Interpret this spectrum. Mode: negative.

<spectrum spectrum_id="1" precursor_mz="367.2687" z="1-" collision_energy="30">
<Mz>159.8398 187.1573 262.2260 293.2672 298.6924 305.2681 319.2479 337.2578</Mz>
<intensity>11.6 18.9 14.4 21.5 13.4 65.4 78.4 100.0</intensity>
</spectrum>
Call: Ion formula C21H36NO4-; adduct and structure open. The selected precursor is its M+1 isotope peak. Retention time: 174 s.

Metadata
Organism or sample type: Helicoverpa armigera
Acquired on: Thermo Fusion Tribrid Orbitrap
Preparation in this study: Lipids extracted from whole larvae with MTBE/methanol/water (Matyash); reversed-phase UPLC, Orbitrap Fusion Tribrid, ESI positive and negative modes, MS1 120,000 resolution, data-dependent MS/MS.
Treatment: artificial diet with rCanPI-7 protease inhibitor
Method: negative mode
Time: late response (48 h)
Material: whole larvae
Medium: artificial diet
Title: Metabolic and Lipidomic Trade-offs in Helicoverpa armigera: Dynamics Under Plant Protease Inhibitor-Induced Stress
